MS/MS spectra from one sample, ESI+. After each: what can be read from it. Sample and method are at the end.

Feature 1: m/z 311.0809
    92.0494 | 21 (C6H6N+ from *c1ccc(N)cc1)
    108.0441 | 42 (C6H6NO+)
    110.0597 | 4 (C6H8NO+)
    125.0581 | 3
    127.0500 | 4 (C5H7N2O2+)
    141.0533 | 3
    154.0610 | 11 (C6H8N3O2+ from *Nc1cc(OC)nc(OC)n1)
    155.0689 | 7
    156.0115 | 37 (C6H6NO2S+ from *S(=O)(=O)c1ccc(N)cc1)
    156.0768 | 100 (C6H10N3O2+ from *Nc1cc(OC)nc(OC)n1)
    157.0795 | 8
    173.0592 | 9
    218.0229 | 8 (C6H8N3O4S+ from *S(=O)(=O)Nc1cc(OC)nc(OC)n1)
    230.0792 | 5
    245.1036 | 13 (C12H13N4O2+)
    311.0807 | 13 (precursor)
Assignment: Likely Sulfadimethoxine, COc1cc(NS(=O)(=O)c2ccc(N)cc2)nc(OC)n1 (C12H14N4O4S, [M+H]+). Class: Benzene and substituted derivatives. Confidence 0.79. RT 255 s.
Structure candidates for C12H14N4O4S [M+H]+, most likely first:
Sulfadimethoxine, COc1cc(NS(=O)(=O)c2ccc(N)cc2)nc(OC)n1 (0.79)
sulphamoprine, COc1cc(OC)nc(NS(=O)(=O)c2ccc(N)cc2)n1 (0.09)
Sulfadoxine, COc1ncnc(NS(=O)(=O)c2ccc(N)cc2)c1OC (0.05)
none of these (0.07)

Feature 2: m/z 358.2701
    86.0970 | 100 (C5H12N+)
    87.0997 | 8
    120.0828 | 5
    130.0682 | 5
    199.1808 | 36 (C11H23N2O+)
    227.1744 | 11 (C12H23N2O2+)
    245.1892 | 18 (C17H25O+)
    262.9175 | 5
    301.1188 | 6
Assignment: Ion C18H36N3O4+, likely [M+H]+ of C18H35N3O4; structure open. Confidence 0.97. RT 229 s.
Structure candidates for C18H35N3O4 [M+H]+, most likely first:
Leu-leu-leu, CC(C)CC(N)C(=O)NC(CC(C)C)C(=O)NC(CC(C)C)C(=O)O (0.15)
Ile-Ile-Ile, CCC(C)C(N)C(=O)NC(C(=O)NC(C(=O)O)C(C)CC)C(C)CC (0.04)
none of these (0.81)

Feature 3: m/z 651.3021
    86.0966 | 15 (C5H12N+)
    120.0797 | 12 (C8H10N+)
    157.1316 | 25
    166.0871 | 30 (C9H12NO2+)
    201.0860 | 10 (C8H13N2O4+)
    297.1225 | 15 (C17H17N2O3+)
    307.1630 | 12
    313.1210 | 17
    337.1188 | 100 (C19H17N2O4+)
    338.1237 | 50 (C16H20NO7+)
    339.1333 | 62 (C19H19N2O4+)
    340.1387 | 19
    369.1483 | 29 (C25H21O3+)
    370.1522 | 10
    371.1598 | 33 (C20H23N2O5+)
    372.1637 | 12
    385.1393 | 16 (C20H21N2O6+)
    478.1975 | 93 (C26H28N3O6+)
    479.2016 | 50 (C23H31N2O9+)
    480.2154 | 17 (C31H30NO4+)
    510.2218 | 26 (C27H32N3O7+)
    511.2238 | 9
    570.2333 | 11 (C28H34N4O9+•)
    601.2640 | 9 (C33H37N4O7+)
    619.2751 | 75 (C33H39N4O8+)
    620.2825 | 23 (C33H40N4O8+•)
    621.2853 | 12
    651.3051 | 17
Assignment: Ion C34H43N4O9+, likely [M+H]+ of C34H42N4O9; structure open. Class: Tetrapyrroles and derivatives. Confidence 0.87. RT 245 s.
Structure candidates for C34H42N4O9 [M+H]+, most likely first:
COC(=O)C1C(=O)c2c([nH]c(CC3NC(=O)C(C)=C3CCO)c2C)C1c1[nH]c(CC2NC(=O)C(CCO)=C2C)c(C)c1CCC(=O)O (in silico) (0.17)
none of these (0.83)

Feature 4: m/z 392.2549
    86.0962 | 72 (C5H12N+)
    120.0807 | 100 (C8H10N+)
    121.0844 | 9
    132.1010 | 4 (C6H14NO2+)
    144.0800 | 4
    166.0896 | 4
    185.1324 | 4 (C14H17+)
    199.1789 | 17
    227.1714 | 4
    233.1659 | 10
    261.1578 | 6
    279.1720 | 27 (C18H21N3+•)
    280.1732 | 7
    354.8943 | 5
    359.2680 | 4
    373.0933 | 4
    377.2792 | 6
Assignment: [M+H]+ of C21H33N3O4; a weak lead is Leu-Ile-Phe, CCC(C)C(NC(=O)C(N)CC(C)C)C(=O)NC(Cc1ccccc1)C(=O)O or something close to it. Confidence 0.52. RT 239 s.
Structure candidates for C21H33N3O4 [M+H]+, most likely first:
Leu-Leu-Phe, CC(C)CC(N)C(=O)NC(CC(C)C)C(=O)NC(Cc1ccccc1)C(=O)O (0.23)
Ile-Leu-Phe, CCC(C)C(N)C(=O)NC(CC(C)C)C(=O)NC(Cc1ccccc1)C(=O)O (0.04)
Leu-Ile-Phe, CCC(C)C(NC(=O)C(N)CC(C)C)C(=O)NC(Cc1ccccc1)C(=O)O (0.03)
none of these (0.70)

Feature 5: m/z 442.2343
    72.0809 | 5 (C4H10N+)
    86.0962 | 17 (C5H12N+)
    91.0553 | 4
    103.0543 | 4 (C8H7+)
    120.0795 | 57
    121.0836 | 4
    136.0756 | 100 (C8H10NO+)
    137.0776 | 11
    166.0894 | 5
    173.1278 | 4 (C8H17N2O2+)
    185.1647 | 7 (C10H21N2O+)
    197.1326 | 4 (C15H17+)
    206.1174 | 12 (C12H16NO2+)
    213.1586 | 6
    283.1433 | 13 (C17H19N2O2+)
    295.1620 | 10
    295.2008 | 6 (C16H27N2O3+)
    345.1136 | 5
Assignment: Ion C24H32N3O5+, likely [M+H]+ of C24H31N3O5; structure open. Class: Carboxylic acids and derivatives. Confidence 0.97. RT 237 s.
Structure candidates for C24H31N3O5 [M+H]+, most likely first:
Tyr-Phe-Leu, CC(C)CC(NC(=O)C(Cc1ccccc1)NC(=O)C(N)Cc1ccc(O)cc1)C(=O)O (0.09)
Phe-Tyr-Leu, CC(C)CC(NC(=O)C(Cc1ccc(O)cc1)NC(=O)C(N)Cc1ccccc1)C(=O)O (0.08)
Phe-Tyr-Ile, CCC(C)C(NC(=O)C(Cc1ccc(O)cc1)NC(=O)C(N)Cc1ccccc1)C(=O)O (0.06)
Tyr-Phe-Ile, CCC(C)C(NC(=O)C(Cc1ccccc1)NC(=O)C(N)Cc1ccc(O)cc1)C(=O)O (0.04)
none of these (0.73)

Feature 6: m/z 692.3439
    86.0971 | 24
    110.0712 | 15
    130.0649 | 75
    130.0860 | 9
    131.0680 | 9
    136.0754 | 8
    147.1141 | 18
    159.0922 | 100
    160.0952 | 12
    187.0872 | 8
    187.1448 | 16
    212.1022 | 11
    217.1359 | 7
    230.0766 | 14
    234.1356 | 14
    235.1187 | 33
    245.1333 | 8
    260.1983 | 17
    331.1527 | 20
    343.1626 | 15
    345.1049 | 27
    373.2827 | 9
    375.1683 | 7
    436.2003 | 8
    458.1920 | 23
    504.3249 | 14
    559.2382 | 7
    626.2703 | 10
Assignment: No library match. Formula: undetermined. By mass alone: 159.0922 C10H11N2+, 136.0754 C8H10NO+, 130.0860 C6H12NO2+, 130.0649 C9H8N+, 110.0712 C5H8N3+. Commonly read as 159.0922 (tryptophan immonium), 130.0649 (indole methylene), 110.0712 (histidine immonium), though other structures fit. RT 248 s.

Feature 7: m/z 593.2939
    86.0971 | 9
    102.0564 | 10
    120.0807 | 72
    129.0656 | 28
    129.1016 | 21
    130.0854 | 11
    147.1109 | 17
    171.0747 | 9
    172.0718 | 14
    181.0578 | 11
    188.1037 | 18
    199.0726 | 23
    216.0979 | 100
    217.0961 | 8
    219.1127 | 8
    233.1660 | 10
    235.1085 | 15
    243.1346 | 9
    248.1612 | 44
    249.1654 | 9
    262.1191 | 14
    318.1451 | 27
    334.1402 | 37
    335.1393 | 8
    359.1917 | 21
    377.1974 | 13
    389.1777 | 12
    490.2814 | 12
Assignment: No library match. Formula: undetermined. By mass alone: 172.0718 C6H10N3O3+, 129.0656 C5H9N2O2+, 120.0807 C8H10N+. Commonly read as 120.0807 (phenylalanine immonium), though other structures fit. RT 239 s.

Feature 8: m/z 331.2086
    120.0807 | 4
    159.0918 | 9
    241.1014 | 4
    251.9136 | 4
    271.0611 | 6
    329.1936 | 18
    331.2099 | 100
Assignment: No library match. Formula: undetermined. By mass alone: 120.0807 C8H10N+. Commonly read as 120.0807 (phenylalanine immonium), though other structures fit. RT 249 s.

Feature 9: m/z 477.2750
    86.0969 | 32 (C5H12N+)
    104.0513 | 9
    110.0728 | 6
    116.0724 | 8
    120.0809 | 26 (C8H10N+)
    132.1051 | 5
    136.0751 | 8 (C8H10NO+)
    143.1178 | 6 (C7H15N2O+)
    147.1161 | 6 (C11H15+)
    169.1282 | 5
    172.1151 | 40 (C9H18NS+)
    173.1260 | 15
    180.1049 | 7 (C7H18NO2S+)
    187.1440 | 19 (C9H19N2O2+)
    199.1815 | 12
    201.1206 | 10
    215.1368 | 20
    217.1070 | 10 (C10H17O5+)
    217.1369 | 100 (C10H21N2OS+)
    218.1386 | 11
    219.1413 | 5
    221.1248 | 8 (C7H17N4O4+)
    233.1493 | 27 (C10H21N2O4+)
    234.1512 | 6
    245.1312 | 12 (C11H21N2O2S+)
    249.1208 | 5
    284.1210 | 6
    346.1817 | 6
Assignment: [M+H]+ of C21H40N4O6S; a weak lead is CCC(C)C(NC(=O)C(N)CCSC)C(=O)NC(C(=O)NC(CC(C)C)C(=O)O)C(C)O or something close to it. Confidence 0.50. RT 231 s.

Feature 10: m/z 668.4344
    70.0651 | 3
    86.0970 | 15 (C5H12N+)
    120.0806 | 6 (C8H10N+)
    136.0758 | 6 (C8H10NO+)
    137.0582 | 3
    143.1161 | 6
    147.0762 | 10 (C5H11N2O3+)
    157.1382 | 3
    185.1649 | 14 (C10H21N2O+)
    201.1219 | 3
    213.1262 | 4
    213.1600 | 67 (C11H21N2O2+)
    214.1652 | 8
    215.1431 | 3
    227.1024 | 5 (C10H15N2O4+)
    227.1767 | 4
    244.1285 | 100 (C10H18N3O4+)
    245.1329 | 8
    305.1489 | 7 (C16H21N2O4+)
    326.2435 | 42 (C17H32N3O3+)
    327.2470 | 6
    343.1967 | 5 (C15H27N4O5+)
    425.3158 | 14 (C27H41N2O2+)
    450.2082 | 4
    482.2265 | 6
    510.2216 | 4
    622.0310 | 7
    666.3644 | 3
Assignment: Ion C32H58N7O8+, likely [M+H]+ of C32H57N7O8; structure open. Confidence 0.89. RT 221 s.

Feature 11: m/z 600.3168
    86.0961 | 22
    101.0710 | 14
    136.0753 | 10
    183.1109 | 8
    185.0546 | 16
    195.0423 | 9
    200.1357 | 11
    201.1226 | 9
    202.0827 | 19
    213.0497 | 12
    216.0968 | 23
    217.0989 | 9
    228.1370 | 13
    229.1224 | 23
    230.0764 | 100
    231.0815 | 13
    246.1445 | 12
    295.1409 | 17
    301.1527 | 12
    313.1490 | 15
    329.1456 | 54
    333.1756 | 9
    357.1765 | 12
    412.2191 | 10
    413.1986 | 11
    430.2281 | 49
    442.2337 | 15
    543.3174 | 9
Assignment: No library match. Formula: undetermined. By mass alone: 136.0753 C8H10NO+, 101.0710 C4H9N2O+, 86.0961 C5H12N+. Commonly read as 86.0961 (leucine or isoleucine immonium), though other structures fit. RT 227 s.

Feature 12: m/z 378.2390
    70.0662 | 4
    72.0809 | 43 (C4H10N+)
    86.0965 | 98 (C5H12N+)
    87.1005 | 4
    120.0808 | 81 (C8H10N+)
    121.0855 | 4
    166.0858 | 34 (C9H12NO2+)
    167.0883 | 3
    172.1128 | 3
    185.1651 | 100 (C10H21N2O+)
    186.1667 | 12
    213.1600 | 16 (C11H21N2O2+)
    219.1489 | 4
    279.1712 | 30 (C15H23N2O3+)
    280.1759 | 3
Assignment: [M+H]+ of C20H31N3O4; a weak lead is Val-Ile-Phe, CCC(C)C(NC(=O)C(N)C(C)C)C(=O)NC(Cc1ccccc1)C(=O)O or something close to it. Class: Polypeptides. Confidence 0.52. RT 228 s.
Structure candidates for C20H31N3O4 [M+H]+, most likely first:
Val-Leu-Phe, CC(C)CC(NC(=O)C(N)C(C)C)C(=O)NC(Cc1ccccc1)C(=O)O (0.19)
Val-Ile-Phe, CCC(C)C(NC(=O)C(N)C(C)C)C(=O)NC(Cc1ccccc1)C(=O)O (0.08)
none of these (0.73)

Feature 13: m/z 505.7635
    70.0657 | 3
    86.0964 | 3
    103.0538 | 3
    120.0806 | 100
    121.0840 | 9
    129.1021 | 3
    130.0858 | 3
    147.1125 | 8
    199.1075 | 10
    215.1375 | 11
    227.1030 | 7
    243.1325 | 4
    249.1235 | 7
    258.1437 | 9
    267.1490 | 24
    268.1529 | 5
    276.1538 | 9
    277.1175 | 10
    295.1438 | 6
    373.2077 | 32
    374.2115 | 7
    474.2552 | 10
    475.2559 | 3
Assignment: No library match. Formula: undetermined. By mass alone: 147.1125 C6H15N2O2+, 120.0806 C8H10N+. Commonly read as 120.0806 (phenylalanine immonium), though other structures fit. RT 221 s.

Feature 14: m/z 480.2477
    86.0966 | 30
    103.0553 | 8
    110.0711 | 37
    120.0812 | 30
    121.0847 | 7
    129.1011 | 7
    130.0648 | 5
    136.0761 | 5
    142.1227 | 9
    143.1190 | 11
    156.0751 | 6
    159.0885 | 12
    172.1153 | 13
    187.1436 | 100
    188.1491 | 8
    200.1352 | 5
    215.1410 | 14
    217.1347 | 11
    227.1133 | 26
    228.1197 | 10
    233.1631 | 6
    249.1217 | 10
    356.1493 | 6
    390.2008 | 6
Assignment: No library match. Formula: undetermined. By mass alone: 142.1227 C8H16NO+, 136.0761 C8H10NO+, 130.0648 C9H8N+, 120.0812 C8H10N+, 110.0711 C5H8N3+, 86.0966 C5H12N+. Commonly read as 120.0812 (phenylalanine immonium), 110.0711 (histidine immonium), 86.0966 (leucine or isoleucine immonium), though other structures fit. RT 229 s.

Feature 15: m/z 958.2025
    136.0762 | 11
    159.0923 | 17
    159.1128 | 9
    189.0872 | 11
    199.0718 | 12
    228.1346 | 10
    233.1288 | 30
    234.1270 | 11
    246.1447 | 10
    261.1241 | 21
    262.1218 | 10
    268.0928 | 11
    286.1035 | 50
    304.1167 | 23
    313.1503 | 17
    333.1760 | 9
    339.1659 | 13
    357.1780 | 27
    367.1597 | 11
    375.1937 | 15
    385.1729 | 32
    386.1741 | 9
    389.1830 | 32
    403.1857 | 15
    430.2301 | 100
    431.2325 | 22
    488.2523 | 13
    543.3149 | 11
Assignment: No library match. Formula: undetermined. By mass alone: 159.1128 C7H15N2O2+, 136.0762 C8H10NO+. RT 249 s.

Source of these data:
Sample origin: Mus musculus
Mass spectrometer: maXis
Study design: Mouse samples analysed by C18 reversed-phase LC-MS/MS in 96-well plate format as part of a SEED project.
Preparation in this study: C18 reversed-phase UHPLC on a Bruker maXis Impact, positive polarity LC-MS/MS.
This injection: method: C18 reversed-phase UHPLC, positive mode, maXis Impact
Project: SEED - select analysis files
Keywords: SEED
